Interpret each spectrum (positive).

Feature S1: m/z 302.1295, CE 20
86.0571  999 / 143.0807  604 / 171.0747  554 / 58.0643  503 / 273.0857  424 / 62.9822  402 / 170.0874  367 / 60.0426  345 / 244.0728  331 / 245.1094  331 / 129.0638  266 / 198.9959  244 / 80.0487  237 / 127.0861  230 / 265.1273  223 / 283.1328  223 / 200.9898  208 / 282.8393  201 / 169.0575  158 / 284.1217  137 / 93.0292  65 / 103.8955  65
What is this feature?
Precursor loses H2O to 284.1217, C5H8O4 to 170.0874. Small ions: 60.0426 C2H6NO+, 58.0643 C3H8N+. No confident formula. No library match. It comes off at 76 s.

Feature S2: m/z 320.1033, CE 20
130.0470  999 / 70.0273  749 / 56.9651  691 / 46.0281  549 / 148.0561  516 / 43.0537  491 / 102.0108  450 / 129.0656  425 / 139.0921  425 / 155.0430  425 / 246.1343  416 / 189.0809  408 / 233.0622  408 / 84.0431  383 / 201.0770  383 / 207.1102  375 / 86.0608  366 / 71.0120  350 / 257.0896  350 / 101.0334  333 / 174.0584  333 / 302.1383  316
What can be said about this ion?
Small ions: 86.0608 C4H8NO+, 71.0120 C3H3O2+, 70.0273 C3H4NO+, 43.0537 C3H7+. No confident formula. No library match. It comes off at 96 s.

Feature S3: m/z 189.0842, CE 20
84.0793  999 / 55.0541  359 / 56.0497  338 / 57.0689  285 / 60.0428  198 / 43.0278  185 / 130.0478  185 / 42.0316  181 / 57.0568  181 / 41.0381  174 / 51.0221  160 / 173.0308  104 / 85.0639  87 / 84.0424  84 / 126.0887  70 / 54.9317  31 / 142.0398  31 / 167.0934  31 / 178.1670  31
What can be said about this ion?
Precursor loses C5H7NO3 to 60.0428, C6H10O4 to 43.0278. Tentative formulas, best first: C7H13N2O4+ 0.52. The first would be C7H12N2O4 as [M+H]+. Under C7H13N2O4+: main product ions: 130.0478 C5H8NO3+, 85.0639 C5H9O+, 84.0793 C5H10N+, 84.0424 C4H6NO+, 60.0428 C2H6NO+, 57.0689 C4H9+, 56.0497 C3H6N+, 55.0541 C4H7+, 51.0221 C4H3+, 41.0381 C3H5+. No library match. It comes off at 108 s.

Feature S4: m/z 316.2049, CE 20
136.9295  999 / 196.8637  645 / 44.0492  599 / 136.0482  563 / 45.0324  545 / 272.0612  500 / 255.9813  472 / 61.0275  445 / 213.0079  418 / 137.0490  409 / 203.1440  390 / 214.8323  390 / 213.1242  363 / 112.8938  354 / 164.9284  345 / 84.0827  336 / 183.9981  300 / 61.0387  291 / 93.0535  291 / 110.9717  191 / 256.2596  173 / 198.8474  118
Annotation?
Small ions: 93.0535 C3H9O3+, 61.0275 C2H5O2+, 45.0324 C2H5O+, 44.0492 C2H6N+. No confident formula. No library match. The spectrum may be mixed. It comes off at 74 s.

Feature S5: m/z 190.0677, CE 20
43.0184  999 C2H3O+ / 69.0335  898 C4H5O+ / 56.0485  579 C3H6N+ / 130.0476  550 C5H8NO3+ / 84.0348  217 / 72.0313  130 / 157.9692  130 / 185.8853  130
Which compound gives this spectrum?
Ion formula probably C7H12NO5+. This scan alone may not settle the call. It comes off at 160 s.

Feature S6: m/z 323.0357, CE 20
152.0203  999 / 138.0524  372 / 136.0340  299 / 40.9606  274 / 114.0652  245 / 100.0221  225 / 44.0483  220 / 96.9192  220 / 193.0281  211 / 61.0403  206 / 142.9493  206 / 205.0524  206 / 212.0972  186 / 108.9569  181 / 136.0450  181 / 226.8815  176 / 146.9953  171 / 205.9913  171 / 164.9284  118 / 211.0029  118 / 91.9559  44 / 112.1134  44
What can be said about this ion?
Small ions: 44.0483 C2H6N+. No confident formula. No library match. It comes off at 71 s.

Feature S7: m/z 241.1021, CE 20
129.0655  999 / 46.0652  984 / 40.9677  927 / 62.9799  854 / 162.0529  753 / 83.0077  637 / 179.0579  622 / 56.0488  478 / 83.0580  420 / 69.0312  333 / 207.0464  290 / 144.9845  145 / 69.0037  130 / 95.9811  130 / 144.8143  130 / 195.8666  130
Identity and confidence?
Small ions: 56.0488 C3H6N+, 46.0652 C2H8N+. No confident formula. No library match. The spectrum may be mixed. It comes off at 74 s.

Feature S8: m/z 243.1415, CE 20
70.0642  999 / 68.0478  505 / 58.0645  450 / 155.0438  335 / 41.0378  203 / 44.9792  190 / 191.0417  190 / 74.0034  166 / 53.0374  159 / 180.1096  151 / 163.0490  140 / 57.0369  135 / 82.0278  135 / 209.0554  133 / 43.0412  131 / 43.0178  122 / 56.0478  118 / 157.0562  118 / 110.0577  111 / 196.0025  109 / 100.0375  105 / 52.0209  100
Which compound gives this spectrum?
Small ions: 70.0642 C4H8N+, 58.0645 C3H8N+, 56.0478 C3H6N+, 43.0178 C2H3O+, 41.0378 C3H5+. Often a marker: 70.0642 (proline immonium); isomers are possible. Tentative formulas, best first: C10H19N4O3+ 0.24. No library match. It comes off at 107 s.

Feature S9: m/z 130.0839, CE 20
56.0475  999 C3H6N+ / 43.0173  876 C2H3O+ / 69.0560  637 / 70.0652  442 C4H8N+ / 54.0093  434 / 42.0328  427 C2H4N+ / 44.0484  384 C2H6N+ / 46.0645  369 C2H8N+ / 43.0527  362 C3H7+ / 84.0780  348 / 67.0528  297 C5H7+ / 94.8817  65 / 118.0889  65
Annotation?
Ion formula probably C6H12NO2+. Possibly formed in the source. It comes off at 101 s.

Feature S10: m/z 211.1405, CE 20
44.0481  999 C2H6N+ / 116.0681  917 C5H10NO2+ / 194.1086  547 / 96.0442  410 C5H6NO+ / 64.9713  123 / 148.9745  123 / 160.9383  123 / 186.8788  123 / 194.9526  123 / 196.1945  123
Which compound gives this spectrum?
Tentatively Cyclo(proline-leucine), CC(C)CC1NC(=O)C2CCCN2C1=O or a related isomer (C11H18N2O2, [M+H]+). This scan alone may not settle the call. It comes off at 157 s.
Chance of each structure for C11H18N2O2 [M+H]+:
Cyclo(proline-leucine), CC(C)CC1NC(=O)C2CCCN2C1=O: 69%
none of these: 31%

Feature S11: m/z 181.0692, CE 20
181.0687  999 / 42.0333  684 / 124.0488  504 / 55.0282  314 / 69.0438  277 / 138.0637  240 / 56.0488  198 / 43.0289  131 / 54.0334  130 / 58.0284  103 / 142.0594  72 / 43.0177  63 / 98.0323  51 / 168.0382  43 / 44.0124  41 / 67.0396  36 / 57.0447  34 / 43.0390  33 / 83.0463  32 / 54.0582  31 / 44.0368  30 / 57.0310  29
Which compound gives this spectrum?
Precursor loses HNCO to 138.0637. Small ions: 69.0438 C3H5N2+, 58.0284 C2H4NO+, 56.0488 C3H6N+, 55.0282 C2H3N2+, 54.0334 C3H4N+, 43.0177 C2H3O+, 42.0333 C2H4N+. Tentative formulas, best first: C7H9N4O2+ 0.22. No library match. It comes off at 126 s.

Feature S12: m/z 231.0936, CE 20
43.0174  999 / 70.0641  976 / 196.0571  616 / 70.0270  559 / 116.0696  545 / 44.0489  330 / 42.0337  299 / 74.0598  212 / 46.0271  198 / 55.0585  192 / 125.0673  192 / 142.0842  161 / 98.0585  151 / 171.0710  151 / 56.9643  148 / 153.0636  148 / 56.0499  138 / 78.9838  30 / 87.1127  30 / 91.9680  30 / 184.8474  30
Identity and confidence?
Precursor loses H2O + NH3 to 196.0571. Small ions: 116.0696 C5H10NO2+, 74.0598 C3H8NO+, 70.0641 C4H8N+, 70.0270 C3H4NO+, 56.0499 C3H6N+, 44.0489 C2H6N+, 43.0174 C2H3O+, 42.0337 C2H4N+. Often a marker: 70.0641 (proline immonium); isomers are possible. Tentative formulas, best first: C9H15N2O5+ 0.13. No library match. It comes off at 116 s.

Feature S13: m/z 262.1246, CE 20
60.0800  999 C3H10N+ / 85.0268  665 C4H5O2+ / 262.1247  308 C11H20NO6+ precursor / 57.0326  177 C3H5O+ / 45.0328  115 C2H5O+ / 44.0491  106 C2H6N+ / 43.0178  69 C2H3O+ / 55.0175  61 C3H3O+ / 185.0426  58 C8H9O5+ / 84.0799  54 C5H10N+ / 59.0731  53 / 73.0290  52 C3H5O2+ / 144.0998  44 C7H14NO2+ / 203.0521  43 C8H11O6+ / 55.0534  38 / 58.0636  37 / 44.9963  33 / 41.0378  31
Best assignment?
Tentatively the lipid CAR 4:1;O2 (C11H19NO6, [M+H]+). It comes off at 132 s.

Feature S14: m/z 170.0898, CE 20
124.0853  999 C6H10N3+ / 81.0439  434 C4H5N2+ / 55.0540  292 C4H7+ / 109.0732  184 / 68.0485  175 C4H6N+ / 56.0486  161 C3H6N+ / 54.0328  159 C3H4N+ / 46.0635  145 C2H8N+ / 42.0336  122 C2H4N+ / 125.0880  122 / 69.0492  106 / 124.1175  106 / 96.0669  89 / 40.0263  83 / 56.0189  67 / 42.0435  64 / 124.0609  39
Identity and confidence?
Ion formula probably C7H12N3O2+. Likely class: Carboxylic acids and derivatives. Possibly formed in the source. It comes off at 91 s.

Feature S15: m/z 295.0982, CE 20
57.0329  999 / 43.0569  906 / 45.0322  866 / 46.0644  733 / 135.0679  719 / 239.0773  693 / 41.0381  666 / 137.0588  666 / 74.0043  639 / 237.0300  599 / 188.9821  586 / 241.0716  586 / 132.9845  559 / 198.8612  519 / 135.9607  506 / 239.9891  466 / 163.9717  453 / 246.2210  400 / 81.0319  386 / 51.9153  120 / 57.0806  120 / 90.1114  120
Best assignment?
Small ions: 57.0329 C3H5O+, 46.0644 C2H8N+, 45.0322 C2H5O+, 41.0381 C3H5+. No confident formula. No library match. It comes off at 81 s.

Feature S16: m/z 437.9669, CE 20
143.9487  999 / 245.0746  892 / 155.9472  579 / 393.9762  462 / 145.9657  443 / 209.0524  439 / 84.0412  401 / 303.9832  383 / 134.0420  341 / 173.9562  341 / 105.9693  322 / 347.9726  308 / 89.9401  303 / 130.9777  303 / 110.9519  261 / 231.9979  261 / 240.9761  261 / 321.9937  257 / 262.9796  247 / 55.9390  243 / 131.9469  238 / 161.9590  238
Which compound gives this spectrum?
Likely inorganic or metal-containing ion. It comes off at 139 s.

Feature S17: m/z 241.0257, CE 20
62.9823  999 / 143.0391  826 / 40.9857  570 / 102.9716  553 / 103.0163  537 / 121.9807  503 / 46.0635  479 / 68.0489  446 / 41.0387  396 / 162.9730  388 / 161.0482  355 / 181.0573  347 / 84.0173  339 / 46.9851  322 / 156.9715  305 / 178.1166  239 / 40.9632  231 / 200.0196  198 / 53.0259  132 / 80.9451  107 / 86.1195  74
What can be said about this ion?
Small ions: 41.0387 C3H5+. No confident formula. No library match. The spectrum may be mixed. It comes off at 66 s.

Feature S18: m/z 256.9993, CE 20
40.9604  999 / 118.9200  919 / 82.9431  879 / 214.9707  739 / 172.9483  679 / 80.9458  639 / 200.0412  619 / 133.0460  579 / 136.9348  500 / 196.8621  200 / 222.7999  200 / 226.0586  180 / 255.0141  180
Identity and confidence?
Likely inorganic or metal-containing ion. The spectrum may be mixed. It comes off at 65 s.

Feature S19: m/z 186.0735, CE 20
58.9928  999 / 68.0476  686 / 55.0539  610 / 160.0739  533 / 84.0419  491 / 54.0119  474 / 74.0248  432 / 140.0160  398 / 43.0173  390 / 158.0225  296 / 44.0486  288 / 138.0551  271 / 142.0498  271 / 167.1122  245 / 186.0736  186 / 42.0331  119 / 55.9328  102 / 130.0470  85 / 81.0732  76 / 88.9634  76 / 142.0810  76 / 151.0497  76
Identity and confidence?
Small ions: 74.0248 C2H4NO2+, 55.0539 C4H7+, 44.0486 C2H6N+, 43.0173 C2H3O+, 42.0331 C2H4N+. No confident formula. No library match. It comes off at 135 s.

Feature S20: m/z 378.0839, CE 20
43.0284  999 / 169.0337  868 C5H5N4O3+ / 95.0441  536 / 53.0000  444 / 76.0366  405 / 167.0567  392 / 44.0148  372 CH2NO+ / 185.0287  372 / 194.0762  333 / 186.0760  327 / 217.0704  327 / 230.0942  327 / 43.0168  313 C2H3O+ / 71.0848  313 / 138.0536  287 / 210.0558  261 / 163.0546  255 / 175.0199  255 / 140.0686  242 / 141.0372  242 / 228.0928  242 / 56.0485  235 C3H6N+
Which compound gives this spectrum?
Ion formula probably C12H12N9O6+. Another ion of the same compound would help confirm this. It comes off at 134 s.

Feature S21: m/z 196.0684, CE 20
121.0378  999 C6H5N2O+ / 45.0335  145 C2H5O+ / 66.0334  125 C4H4N+ / 93.0421  111 / 82.0514  86 / 79.0173  82 C5H3O+ / 94.0477  82 / 43.0174  79 C2H3O+ / 41.0250  78 / 66.0485  72 / 76.0204  69 / 150.0889  68 / 42.0275  52 / 69.0504  37 / 136.0754  35
Which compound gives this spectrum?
Likely formula C8H9N3O3 ([M+H]+, ion C8H10N3O3+). This scan alone may not settle the call. It comes off at 137 s.
Chance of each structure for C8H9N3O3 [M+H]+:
O=C(O)CNC(=O)C=Cc1cnc[nH]1 (in silico): 12%
none of these: 88%

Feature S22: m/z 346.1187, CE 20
56.0486  999 C3H6N+ / 214.0792  595 C8H12N3O4+ / 197.0524  151 / 215.0824  49 / 346.1198  46 C13H20N3O8+ precursor / 168.0761  44 C7H10N3O2+ / 57.0523  40
Best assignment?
Tentatively 3-(3-amino-3-carboxypropyl)uridine, NC(CCn1c(=O)ccn(C2OC(CO)C(O)C2O)c1=O)C(=O)O (C13H19N3O8, [M+H]+). Likely class: Pyrimidine nucleosides. It comes off at 138 s.
Chance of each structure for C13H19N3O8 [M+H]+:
3-(3-amino-3-carboxypropyl)uridine, NC(CCn1c(=O)ccn(C2OC(CO)C(O)C2O)c1=O)C(=O)O: 68%
NC(CC(=O)O)Cn1c(=O)ccn(C2OC(CO)C(O)C2O)c1=O: 3%
none of these: 29%

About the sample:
Organism: Homo sapiens
Mass spectrometer: Bruker TIMS tof MS
Extract: FASP filtrate
Material: urine
Run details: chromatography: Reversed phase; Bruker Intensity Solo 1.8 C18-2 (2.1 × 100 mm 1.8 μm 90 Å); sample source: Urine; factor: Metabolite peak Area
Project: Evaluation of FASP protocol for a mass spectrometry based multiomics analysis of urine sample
